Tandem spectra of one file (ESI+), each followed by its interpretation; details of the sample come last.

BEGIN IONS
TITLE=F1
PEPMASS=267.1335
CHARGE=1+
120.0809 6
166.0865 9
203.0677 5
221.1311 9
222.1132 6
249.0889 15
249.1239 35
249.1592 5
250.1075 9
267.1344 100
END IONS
Fragments with one fitting formula: 120.0809 C8H10N+. Observed at 2.5 min.

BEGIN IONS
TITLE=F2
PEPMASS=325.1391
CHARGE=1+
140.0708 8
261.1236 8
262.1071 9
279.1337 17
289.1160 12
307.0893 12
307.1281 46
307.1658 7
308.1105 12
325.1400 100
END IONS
Fragments with one fitting formula: 140.0708 C7H10NO2+. Observed at 2.5 min.

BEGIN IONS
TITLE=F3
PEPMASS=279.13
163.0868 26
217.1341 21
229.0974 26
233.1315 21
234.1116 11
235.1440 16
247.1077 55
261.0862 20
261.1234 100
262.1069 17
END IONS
No annotation. Observed at 2.5 min.

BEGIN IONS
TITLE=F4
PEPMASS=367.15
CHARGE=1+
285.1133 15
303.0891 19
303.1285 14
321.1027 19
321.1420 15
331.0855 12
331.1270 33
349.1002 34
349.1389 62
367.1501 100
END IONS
Not annotated. Observed at 2.5 min.

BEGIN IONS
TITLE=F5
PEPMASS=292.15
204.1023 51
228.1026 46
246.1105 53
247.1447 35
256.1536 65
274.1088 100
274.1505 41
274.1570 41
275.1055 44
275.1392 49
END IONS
Not annotated. Observed at 2.6 min.

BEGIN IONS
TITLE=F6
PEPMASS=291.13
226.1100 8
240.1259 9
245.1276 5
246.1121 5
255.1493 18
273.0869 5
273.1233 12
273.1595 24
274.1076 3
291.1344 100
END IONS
No confident match or formula. Observed at 2.6 min.

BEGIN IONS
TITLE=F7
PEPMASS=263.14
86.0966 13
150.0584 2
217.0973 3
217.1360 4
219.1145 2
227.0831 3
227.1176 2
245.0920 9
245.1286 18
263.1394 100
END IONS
Fragments with one fitting formula: 86.0966 C5H12N+. Observed at 2.6 min.

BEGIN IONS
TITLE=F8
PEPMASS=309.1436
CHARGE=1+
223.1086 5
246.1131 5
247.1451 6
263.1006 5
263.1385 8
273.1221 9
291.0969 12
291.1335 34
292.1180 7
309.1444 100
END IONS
No confident match or formula. Observed at 2.6 min.

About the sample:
Source given for the study: environmental samples
Acquired on: Q Exactive
Sample metadata: extract: PPL solid-phase extraction, methanol elution; latitude and longitude as deposited: 34.85 N, 121.47 W; material: seawater dissolved organic matter; method: C18 reverse phase, positive ESI, Q Exactive
Dataset: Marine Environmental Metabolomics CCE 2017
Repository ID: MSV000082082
